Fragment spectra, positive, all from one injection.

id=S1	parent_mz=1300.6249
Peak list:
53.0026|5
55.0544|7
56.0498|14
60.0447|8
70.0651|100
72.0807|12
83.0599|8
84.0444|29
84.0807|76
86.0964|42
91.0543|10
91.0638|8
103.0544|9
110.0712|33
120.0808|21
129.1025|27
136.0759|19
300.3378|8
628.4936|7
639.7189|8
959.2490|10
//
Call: Low-mass fragments fit 136.0759 C8H10NO+, 129.1025 C6H13N2O+, 120.0808 C8H10N+, 110.0712 C5H8N3+, 103.0544 C8H7+, 91.0543 C7H7+, 86.0964 C5H12N+, 84.0807 C5H10N+, 84.0444 C4H6NO+, 83.0599 C4H7N2+, 72.0807 C4H10N+, 70.0651 C4H8N+, 60.0447 C2H6NO+, 56.0498 C3H6N+, 55.0544 C4H7+. Commonly read as 136.0759 (tyrosine immonium), 120.0808 (phenylalanine immonium), 110.0712 (histidine immonium), though other structures fit. Observed at 296 s.

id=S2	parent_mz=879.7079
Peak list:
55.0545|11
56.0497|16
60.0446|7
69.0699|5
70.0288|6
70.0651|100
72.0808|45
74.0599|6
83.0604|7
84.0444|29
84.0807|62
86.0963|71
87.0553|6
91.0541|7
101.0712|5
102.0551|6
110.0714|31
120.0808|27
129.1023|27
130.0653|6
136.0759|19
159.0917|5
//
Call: Low-mass fragments fit 136.0759 C8H10NO+, 130.0653 C9H8N+, 129.1023 C6H13N2O+, 120.0808 C8H10N+, 110.0714 C5H8N3+, 102.0551 C4H8NO2+, 101.0712 C4H9N2O+, 91.0541 C7H7+, 87.0553 C3H7N2O+, 86.0963 C5H12N+, 84.0807 C5H10N+, 84.0444 C4H6NO+, 83.0604 C4H7N2+, 74.0599 C3H8NO+, 72.0808 C4H10N+, 70.0651 C4H8N+, 70.0288 C3H4NO+, 69.0699 C5H9+, 60.0446 C2H6NO+, 56.0497 C3H6N+, 55.0545 C4H7+. Commonly read as 136.0759 (tyrosine immonium), 120.0808 (phenylalanine immonium), 110.0714 (histidine immonium), though other structures fit. Observed at 293 s.

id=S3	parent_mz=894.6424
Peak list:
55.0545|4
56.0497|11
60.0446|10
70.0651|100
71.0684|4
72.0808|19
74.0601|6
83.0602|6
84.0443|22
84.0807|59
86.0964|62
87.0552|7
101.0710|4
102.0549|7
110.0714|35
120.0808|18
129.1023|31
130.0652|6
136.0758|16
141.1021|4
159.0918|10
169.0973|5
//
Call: Low-mass fragments fit 159.0918 C10H11N2+, 136.0758 C8H10NO+, 130.0652 C9H8N+, 129.1023 C6H13N2O+, 120.0808 C8H10N+, 110.0714 C5H8N3+, 102.0549 C4H8NO2+, 87.0552 C3H7N2O+, 86.0964 C5H12N+, 84.0807 C5H10N+, 84.0443 C4H6NO+, 83.0602 C4H7N2+, 74.0601 C3H8NO+, 72.0808 C4H10N+, 70.0651 C4H8N+, 60.0446 C2H6NO+, 56.0497 C3H6N+. Commonly read as 136.0758 (tyrosine immonium), 120.0808 (phenylalanine immonium), 110.0714 (histidine immonium), though other structures fit. Observed at 292 s.

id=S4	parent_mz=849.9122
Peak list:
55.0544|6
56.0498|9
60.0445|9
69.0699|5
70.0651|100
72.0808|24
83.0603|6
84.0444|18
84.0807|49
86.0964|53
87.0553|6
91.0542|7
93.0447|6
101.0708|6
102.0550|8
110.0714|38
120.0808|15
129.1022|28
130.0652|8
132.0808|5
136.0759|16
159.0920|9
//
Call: Low-mass fragments fit 159.0920 C10H11N2+, 136.0759 C8H10NO+, 130.0652 C9H8N+, 129.1022 C6H13N2O+, 120.0808 C8H10N+, 110.0714 C5H8N3+, 102.0550 C4H8NO2+, 101.0708 C4H9N2O+, 93.0447 C5H5N2+, 91.0542 C7H7+, 87.0553 C3H7N2O+, 86.0964 C5H12N+, 84.0807 C5H10N+, 84.0444 C4H6NO+, 83.0603 C4H7N2+, 72.0808 C4H10N+, 70.0651 C4H8N+, 69.0699 C5H9+, 60.0445 C2H6NO+, 56.0498 C3H6N+, 55.0544 C4H7+. Commonly read as 136.0759 (tyrosine immonium), 120.0808 (phenylalanine immonium), 110.0714 (histidine immonium), though other structures fit. Observed at 288 s.

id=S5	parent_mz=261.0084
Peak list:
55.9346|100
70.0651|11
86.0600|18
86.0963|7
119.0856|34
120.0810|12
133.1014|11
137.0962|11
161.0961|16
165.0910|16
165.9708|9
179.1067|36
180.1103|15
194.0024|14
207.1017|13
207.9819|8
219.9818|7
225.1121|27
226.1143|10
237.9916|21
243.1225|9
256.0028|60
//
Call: No annotation. Observed at 245 s.

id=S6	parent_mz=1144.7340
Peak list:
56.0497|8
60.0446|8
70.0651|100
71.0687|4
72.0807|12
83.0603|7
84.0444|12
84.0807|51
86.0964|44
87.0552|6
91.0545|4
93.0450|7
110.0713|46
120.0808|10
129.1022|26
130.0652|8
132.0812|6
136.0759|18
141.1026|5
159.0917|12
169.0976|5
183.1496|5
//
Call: Low-mass fragments fit 159.0917 C10H11N2+, 141.1026 C7H13N2O+, 136.0759 C8H10NO+, 132.0812 C9H10N+, 130.0652 C9H8N+, 129.1022 C6H13N2O+, 120.0808 C8H10N+, 110.0713 C5H8N3+, 93.0450 C5H5N2+, 87.0552 C3H7N2O+, 86.0964 C5H12N+, 84.0807 C5H10N+, 84.0444 C4H6NO+, 83.0603 C4H7N2+, 72.0807 C4H10N+, 70.0651 C4H8N+, 60.0446 C2H6NO+, 56.0497 C3H6N+. Commonly read as 136.0759 (tyrosine immonium), 110.0713 (histidine immonium), 86.0964 (leucine or isoleucine immonium), though other structures fit. Observed at 288 s.

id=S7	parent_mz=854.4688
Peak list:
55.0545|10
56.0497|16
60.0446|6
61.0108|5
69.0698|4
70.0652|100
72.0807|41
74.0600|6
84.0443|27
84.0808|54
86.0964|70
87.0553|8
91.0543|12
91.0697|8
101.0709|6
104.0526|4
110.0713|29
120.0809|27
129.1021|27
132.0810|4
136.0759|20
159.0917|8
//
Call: Low-mass fragments fit 159.0917 C10H11N2+, 136.0759 C8H10NO+, 129.1021 C6H13N2O+, 120.0809 C8H10N+, 110.0713 C5H8N3+, 101.0709 C4H9N2O+, 91.0543 C7H7+, 87.0553 C3H7N2O+, 86.0964 C5H12N+, 84.0808 C5H10N+, 84.0443 C4H6NO+, 74.0600 C3H8NO+, 72.0807 C4H10N+, 70.0652 C4H8N+, 60.0446 C2H6NO+, 56.0497 C3H6N+, 55.0545 C4H7+. Commonly read as 136.0759 (tyrosine immonium), 120.0809 (phenylalanine immonium), 110.0713 (histidine immonium), though other structures fit. Observed at 295 s.

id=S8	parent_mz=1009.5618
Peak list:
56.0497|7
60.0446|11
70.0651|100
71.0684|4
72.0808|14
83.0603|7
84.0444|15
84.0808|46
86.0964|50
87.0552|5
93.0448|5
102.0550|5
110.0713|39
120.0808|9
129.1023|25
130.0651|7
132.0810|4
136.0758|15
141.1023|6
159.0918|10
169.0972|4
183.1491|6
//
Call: Best ion formula, uncertain: C54H86N2NaO10S2+. This ion alone may not settle the call. Confidence 0.62. Observed at 290 s.
Peaks: 183.1491 C10H19N2O+; 169.0972 C8H13N2O2+; 159.0918 C10H11N2+; 141.1023 C7H13N2O+; 136.0758 C8H10NO+; 132.0810 C9H10N+; 130.0651 C9H8N+; 129.1023 C6H13N2O+; 120.0808 C8H10N+; 102.0550 C4H8NO2+; 93.0448 C5H5N2+; 87.0552 C3H7N2O+; 86.0964 C5H12N+; 84.0808 C5H10N+; 84.0444 C4H6NO+; 83.0603 C4H7N2+; 72.0808 C4H10N+; 70.0651 C4H8N+; 60.0446 C2H6NO+; 56.0497 C3H6N+

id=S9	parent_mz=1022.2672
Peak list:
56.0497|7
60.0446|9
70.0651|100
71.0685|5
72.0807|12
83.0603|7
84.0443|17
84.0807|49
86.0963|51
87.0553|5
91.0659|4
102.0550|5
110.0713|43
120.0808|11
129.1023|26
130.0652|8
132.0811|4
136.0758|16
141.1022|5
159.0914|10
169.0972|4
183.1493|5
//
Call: Low-mass fragments fit 159.0914 C10H11N2+, 141.1022 C7H13N2O+, 136.0758 C8H10NO+, 130.0652 C9H8N+, 129.1023 C6H13N2O+, 120.0808 C8H10N+, 110.0713 C5H8N3+, 86.0963 C5H12N+, 84.0807 C5H10N+, 84.0443 C4H6NO+, 83.0603 C4H7N2+, 72.0807 C4H10N+, 70.0651 C4H8N+, 60.0446 C2H6NO+, 56.0497 C3H6N+. Commonly read as 136.0758 (tyrosine immonium), 110.0713 (histidine immonium), 86.0963 (leucine or isoleucine immonium), though other structures fit. Observed at 289 s.

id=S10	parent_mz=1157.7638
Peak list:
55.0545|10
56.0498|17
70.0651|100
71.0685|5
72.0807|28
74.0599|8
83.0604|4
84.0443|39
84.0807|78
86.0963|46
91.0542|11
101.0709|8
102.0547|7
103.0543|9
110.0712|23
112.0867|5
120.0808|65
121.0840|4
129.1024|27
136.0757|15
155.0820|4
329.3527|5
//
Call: Low-mass fragments fit 136.0757 C8H10NO+, 129.1024 C6H13N2O+, 120.0808 C8H10N+, 110.0712 C5H8N3+, 103.0543 C8H7+, 102.0547 C4H8NO2+, 101.0709 C4H9N2O+, 91.0542 C7H7+, 86.0963 C5H12N+, 84.0807 C5H10N+, 84.0443 C4H6NO+, 74.0599 C3H8NO+, 72.0807 C4H10N+, 70.0651 C4H8N+, 56.0498 C3H6N+, 55.0545 C4H7+. Commonly read as 136.0757 (tyrosine immonium), 120.0808 (phenylalanine immonium), 110.0712 (histidine immonium), though other structures fit. Observed at 296 s.

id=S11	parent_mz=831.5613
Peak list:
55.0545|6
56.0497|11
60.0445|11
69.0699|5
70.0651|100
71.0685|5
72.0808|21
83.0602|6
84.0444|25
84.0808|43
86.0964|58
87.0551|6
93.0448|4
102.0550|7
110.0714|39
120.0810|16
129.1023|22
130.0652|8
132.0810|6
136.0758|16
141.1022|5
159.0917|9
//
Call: Low-mass fragments fit 159.0917 C10H11N2+, 136.0758 C8H10NO+, 132.0810 C9H10N+, 130.0652 C9H8N+, 129.1023 C6H13N2O+, 120.0810 C8H10N+, 110.0714 C5H8N3+, 102.0550 C4H8NO2+, 87.0551 C3H7N2O+, 86.0964 C5H12N+, 84.0808 C5H10N+, 84.0444 C4H6NO+, 83.0602 C4H7N2+, 72.0808 C4H10N+, 70.0651 C4H8N+, 69.0699 C5H9+, 60.0445 C2H6NO+, 56.0497 C3H6N+, 55.0545 C4H7+. Commonly read as 136.0758 (tyrosine immonium), 120.0810 (phenylalanine immonium), 110.0714 (histidine immonium), though other structures fit. Observed at 298 s.

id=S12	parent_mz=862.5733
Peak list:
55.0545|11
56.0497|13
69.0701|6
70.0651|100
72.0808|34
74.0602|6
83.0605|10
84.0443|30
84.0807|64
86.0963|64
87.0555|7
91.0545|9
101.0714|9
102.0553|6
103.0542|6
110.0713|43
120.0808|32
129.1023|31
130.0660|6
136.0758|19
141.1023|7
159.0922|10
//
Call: Low-mass fragments fit 159.0922 C10H11N2+, 141.1023 C7H13N2O+, 136.0758 C8H10NO+, 129.1023 C6H13N2O+, 120.0808 C8H10N+, 110.0713 C5H8N3+, 103.0542 C8H7+, 102.0553 C4H8NO2+, 101.0714 C4H9N2O+, 91.0545 C7H7+, 87.0555 C3H7N2O+, 86.0963 C5H12N+, 84.0807 C5H10N+, 84.0443 C4H6NO+, 83.0605 C4H7N2+, 74.0602 C3H8NO+, 72.0808 C4H10N+, 70.0651 C4H8N+, 69.0701 C5H9+, 56.0497 C3H6N+, 55.0545 C4H7+. Commonly read as 136.0758 (tyrosine immonium), 120.0808 (phenylalanine immonium), 110.0713 (histidine immonium), though other structures fit. Observed at 297 s.

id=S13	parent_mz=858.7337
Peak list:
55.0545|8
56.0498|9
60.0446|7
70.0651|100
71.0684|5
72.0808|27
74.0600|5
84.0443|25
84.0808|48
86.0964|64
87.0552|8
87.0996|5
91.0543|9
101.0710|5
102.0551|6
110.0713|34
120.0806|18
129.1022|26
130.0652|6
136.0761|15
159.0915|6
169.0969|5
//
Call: Low-mass fragments fit 159.0915 C10H11N2+, 136.0761 C8H10NO+, 130.0652 C9H8N+, 129.1022 C6H13N2O+, 120.0806 C8H10N+, 110.0713 C5H8N3+, 102.0551 C4H8NO2+, 101.0710 C4H9N2O+, 91.0543 C7H7+, 87.0552 C3H7N2O+, 86.0964 C5H12N+, 84.0808 C5H10N+, 84.0443 C4H6NO+, 72.0808 C4H10N+, 70.0651 C4H8N+, 60.0446 C2H6NO+, 56.0498 C3H6N+, 55.0545 C4H7+. Commonly read as 136.0761 (tyrosine immonium), 120.0806 (phenylalanine immonium), 110.0713 (histidine immonium), though other structures fit. Observed at 292 s.

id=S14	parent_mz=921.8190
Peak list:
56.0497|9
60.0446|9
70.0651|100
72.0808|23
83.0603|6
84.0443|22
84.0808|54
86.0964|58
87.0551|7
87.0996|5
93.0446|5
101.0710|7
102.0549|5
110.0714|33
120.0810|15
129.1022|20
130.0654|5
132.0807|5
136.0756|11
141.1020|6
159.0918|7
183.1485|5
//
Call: Low-mass fragments fit 159.0918 C10H11N2+, 141.1020 C7H13N2O+, 136.0756 C8H10NO+, 132.0807 C9H10N+, 130.0654 C9H8N+, 129.1022 C6H13N2O+, 120.0810 C8H10N+, 110.0714 C5H8N3+, 102.0549 C4H8NO2+, 101.0710 C4H9N2O+, 87.0551 C3H7N2O+, 86.0964 C5H12N+, 84.0808 C5H10N+, 84.0443 C4H6NO+, 83.0603 C4H7N2+, 72.0808 C4H10N+, 70.0651 C4H8N+, 60.0446 C2H6NO+, 56.0497 C3H6N+. Commonly read as 110.0714 (histidine immonium), 86.0964 (leucine or isoleucine immonium), 84.0808 (lysine or pipecolate immonium), though other structures fit. Observed at 287 s.

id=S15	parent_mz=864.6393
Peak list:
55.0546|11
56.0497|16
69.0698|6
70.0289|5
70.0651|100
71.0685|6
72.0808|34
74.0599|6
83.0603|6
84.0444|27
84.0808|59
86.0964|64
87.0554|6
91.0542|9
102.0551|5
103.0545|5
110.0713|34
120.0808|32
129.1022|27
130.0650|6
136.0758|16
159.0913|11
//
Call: Low-mass fragments fit 159.0913 C10H11N2+, 136.0758 C8H10NO+, 130.0650 C9H8N+, 129.1022 C6H13N2O+, 120.0808 C8H10N+, 110.0713 C5H8N3+, 103.0545 C8H7+, 102.0551 C4H8NO2+, 91.0542 C7H7+, 87.0554 C3H7N2O+, 86.0964 C5H12N+, 84.0808 C5H10N+, 84.0444 C4H6NO+, 83.0603 C4H7N2+, 74.0599 C3H8NO+, 72.0808 C4H10N+, 70.0651 C4H8N+, 70.0289 C3H4NO+, 69.0698 C5H9+, 56.0497 C3H6N+, 55.0546 C4H7+. Commonly read as 136.0758 (tyrosine immonium), 120.0808 (phenylalanine immonium), 110.0713 (histidine immonium), though other structures fit. Observed at 293 s.

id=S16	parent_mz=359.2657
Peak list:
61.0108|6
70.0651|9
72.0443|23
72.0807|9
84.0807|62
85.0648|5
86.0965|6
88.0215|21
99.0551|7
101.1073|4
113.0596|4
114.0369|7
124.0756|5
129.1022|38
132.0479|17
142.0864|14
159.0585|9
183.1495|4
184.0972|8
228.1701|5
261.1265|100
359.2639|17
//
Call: Likely formula C17H34N4O4 ([M+H]+, ion C17H35N4O4+). Observed at 176 s.

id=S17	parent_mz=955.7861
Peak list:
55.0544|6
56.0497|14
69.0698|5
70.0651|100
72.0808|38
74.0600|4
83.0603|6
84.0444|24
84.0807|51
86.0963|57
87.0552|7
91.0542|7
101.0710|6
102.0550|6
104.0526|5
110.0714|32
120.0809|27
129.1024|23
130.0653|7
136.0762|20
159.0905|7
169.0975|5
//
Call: Low-mass fragments fit 136.0762 C8H10NO+, 130.0653 C9H8N+, 129.1024 C6H13N2O+, 120.0809 C8H10N+, 110.0714 C5H8N3+, 102.0550 C4H8NO2+, 101.0710 C4H9N2O+, 91.0542 C7H7+, 87.0552 C3H7N2O+, 86.0963 C5H12N+, 84.0807 C5H10N+, 84.0444 C4H6NO+, 83.0603 C4H7N2+, 72.0808 C4H10N+, 70.0651 C4H8N+, 56.0497 C3H6N+, 55.0544 C4H7+. Commonly read as 136.0762 (tyrosine immonium), 120.0809 (phenylalanine immonium), 110.0714 (histidine immonium), though other structures fit. Observed at 298 s.

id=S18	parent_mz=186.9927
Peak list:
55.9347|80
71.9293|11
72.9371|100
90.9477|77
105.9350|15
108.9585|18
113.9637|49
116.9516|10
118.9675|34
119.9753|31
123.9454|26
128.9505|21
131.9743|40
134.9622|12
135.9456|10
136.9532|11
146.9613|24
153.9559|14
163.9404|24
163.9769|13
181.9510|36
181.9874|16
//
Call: Reads as inorganic or metal-containing ion. Confidence 0.80. Observed at 96 s.

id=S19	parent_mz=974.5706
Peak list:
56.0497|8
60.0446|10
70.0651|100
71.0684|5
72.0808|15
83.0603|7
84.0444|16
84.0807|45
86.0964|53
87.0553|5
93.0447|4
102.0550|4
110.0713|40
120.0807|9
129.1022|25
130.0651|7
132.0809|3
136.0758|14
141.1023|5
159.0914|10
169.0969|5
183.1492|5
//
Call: Low-mass fragments fit 159.0914 C10H11N2+, 141.1023 C7H13N2O+, 136.0758 C8H10NO+, 130.0651 C9H8N+, 129.1022 C6H13N2O+, 120.0807 C8H10N+, 110.0713 C5H8N3+, 87.0553 C3H7N2O+, 86.0964 C5H12N+, 84.0807 C5H10N+, 84.0444 C4H6NO+, 83.0603 C4H7N2+, 72.0808 C4H10N+, 70.0651 C4H8N+, 60.0446 C2H6NO+, 56.0497 C3H6N+. Commonly read as 110.0713 (histidine immonium), 86.0964 (leucine or isoleucine immonium), 84.0807 (lysine or pipecolate immonium), though other structures fit. Observed at 289 s.

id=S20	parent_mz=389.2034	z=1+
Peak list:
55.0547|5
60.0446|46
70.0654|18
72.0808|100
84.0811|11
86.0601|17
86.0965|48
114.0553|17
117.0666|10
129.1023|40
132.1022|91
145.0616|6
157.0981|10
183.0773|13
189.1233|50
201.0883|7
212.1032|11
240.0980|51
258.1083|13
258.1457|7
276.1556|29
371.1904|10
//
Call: Best ion formula, uncertain: C16H29N4O7+. Confidence 0.66. Observed at 236 s.
Peaks: 276.1556 C11H22N3O5+; 258.1083 C10H16N3O5+; 240.0980 C10H14N3O4+; 212.1032 C9H14N3O3+; 189.1233 C8H17N2O3+; 183.0773 C8H11N2O3+; 157.0981 C7H13N2O2+; 145.0616 C5H9N2O3+; 132.1022 C6H14NO2+; 129.1023 C6H13N2O+; 117.0666 C4H9N2O2+; 114.0553 C5H8NO2+; 86.0965 C5H12N+; 86.0601 C4H8NO+; 84.0811 C5H10N+; 72.0808 C4H10N+; 70.0654 C4H8N+; 60.0446 C2H6NO+; 55.0547 C4H7+

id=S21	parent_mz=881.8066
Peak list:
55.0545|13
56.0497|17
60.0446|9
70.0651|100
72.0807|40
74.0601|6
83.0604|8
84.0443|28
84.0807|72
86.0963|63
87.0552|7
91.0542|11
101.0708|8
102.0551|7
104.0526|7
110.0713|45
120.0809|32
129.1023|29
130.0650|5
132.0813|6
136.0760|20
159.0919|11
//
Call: Low-mass fragments fit 159.0919 C10H11N2+, 136.0760 C8H10NO+, 132.0813 C9H10N+, 129.1023 C6H13N2O+, 120.0809 C8H10N+, 110.0713 C5H8N3+, 102.0551 C4H8NO2+, 101.0708 C4H9N2O+, 91.0542 C7H7+, 87.0552 C3H7N2O+, 86.0963 C5H12N+, 84.0807 C5H10N+, 84.0443 C4H6NO+, 83.0604 C4H7N2+, 74.0601 C3H8NO+, 72.0807 C4H10N+, 70.0651 C4H8N+, 60.0446 C2H6NO+, 56.0497 C3H6N+, 55.0545 C4H7+. Commonly read as 136.0760 (tyrosine immonium), 120.0809 (phenylalanine immonium), 110.0713 (histidine immonium), though other structures fit. Observed at 295 s.

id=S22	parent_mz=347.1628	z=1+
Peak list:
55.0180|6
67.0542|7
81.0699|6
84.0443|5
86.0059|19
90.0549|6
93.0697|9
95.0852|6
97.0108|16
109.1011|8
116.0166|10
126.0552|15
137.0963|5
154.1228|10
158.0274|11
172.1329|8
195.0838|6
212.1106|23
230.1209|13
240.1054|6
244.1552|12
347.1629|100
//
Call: Likely formula C15H26N2O5S ([M+H]+, ion C15H27N2O5S+). Confidence 0.83. Observed at 264 s.
Peaks: 347.1629 precursor; 244.1552 C12H22NO4+; 240.1054 C12H18NO2S+; 230.1209 C11H20NO2S+; 212.1106 C11H18NOS+; 195.0838 C11H15OS+; 172.1329 C9H18NO2+; 158.0274 C6H8NO2S+; 154.1228 C9H16NO+; 137.0963 C9H13O+; 126.0552 C6H8NO2+; 116.0166 C4H6NOS+; 109.1011 C8H13+; 97.0108 C5H5S+; 95.0852 C7H11+; 93.0697 C7H9+; 90.0549 C3H8NO2+; 86.0059 C3H4NS+; 84.0443 C4H6NO+; 81.0699 C6H9+; 67.0542 C5H7+; 55.0180 C3H3O+
Possible structures for C15H26N2O5S [M+H]+ (probability): O=C(O)CCCCCCCC1NC(C(=O)NCCC(=O)O)CS1 (in silico) (11%); none of these (89%)

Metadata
Sample origin: Mus musculus
Instrument: Q Exactive
Extract: 70% methanol
Material: cecum
Title: BAAT knockout mouse metabolome
